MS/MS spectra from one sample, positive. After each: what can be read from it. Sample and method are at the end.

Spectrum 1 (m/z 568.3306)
245.1164|100 183.1527|98 211.1448|88[C11H19N2O2+] 212.1467|27 324.2323|25[C22H30NO+] 359.1969|17 184.1572|11 201.1248|10[C9H17N2O3+] 183.1095|10[C4H15N4O4+] 246.1104|9 397.0960|8 293.1222|7 221.0502|6[C5H9N4O6+] 402.1370|6 325.2290|6[C21H29N2O+] 185.1583|6 306.1358|6 260.8891|5 244.0538|5 358.2088|5[C15H28N5O5+] 369.2234|5[C15H33N2O8+] 199.0984|5 231.1139|5[C13H15N2O2+] 186.0369|5 278.1378|5
Which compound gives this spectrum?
Ion formula probably C27H46N5O8+. Estimated probability 0.63. Elutes at 3.0 min.

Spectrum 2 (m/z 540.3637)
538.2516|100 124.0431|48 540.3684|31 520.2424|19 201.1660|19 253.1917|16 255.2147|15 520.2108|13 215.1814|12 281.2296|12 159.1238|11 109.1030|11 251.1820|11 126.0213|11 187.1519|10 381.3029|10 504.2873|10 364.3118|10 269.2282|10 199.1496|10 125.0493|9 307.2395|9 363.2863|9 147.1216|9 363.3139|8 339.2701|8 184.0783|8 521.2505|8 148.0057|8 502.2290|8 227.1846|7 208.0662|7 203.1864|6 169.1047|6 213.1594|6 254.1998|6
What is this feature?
Ion formula probably C31H51NNaO5+. Another ion of the same compound would help confirm this. Some main peaks are unassigned, so the spectrum may be mixed. Elutes at 4.8 min.

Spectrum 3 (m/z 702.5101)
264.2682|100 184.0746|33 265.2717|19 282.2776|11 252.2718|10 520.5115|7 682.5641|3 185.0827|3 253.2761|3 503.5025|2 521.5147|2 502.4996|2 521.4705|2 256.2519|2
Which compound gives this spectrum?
Tentative formulas, best first: C38H72NO10+ 0.15. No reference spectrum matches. Elutes at 8.6 min.

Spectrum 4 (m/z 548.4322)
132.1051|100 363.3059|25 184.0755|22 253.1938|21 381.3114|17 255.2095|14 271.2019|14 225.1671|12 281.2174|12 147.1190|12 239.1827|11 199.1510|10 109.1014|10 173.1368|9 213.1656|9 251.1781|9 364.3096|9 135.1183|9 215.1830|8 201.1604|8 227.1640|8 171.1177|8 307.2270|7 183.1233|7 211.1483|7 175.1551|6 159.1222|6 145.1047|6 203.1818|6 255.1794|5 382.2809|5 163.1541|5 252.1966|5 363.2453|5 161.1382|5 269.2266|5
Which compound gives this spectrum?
Low-mass fragments fit 171.1177 C13H15+, 163.1541 C6H19N4O+, 135.1183 C10H15+. No formula scored well. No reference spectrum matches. Elutes at 5.3 min.

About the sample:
Source given for the study: animalia
MS platform: maXis
Preparation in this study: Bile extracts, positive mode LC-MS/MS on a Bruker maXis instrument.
Material: bile
Method: positive mode LC-MS/MS, maXis
Study: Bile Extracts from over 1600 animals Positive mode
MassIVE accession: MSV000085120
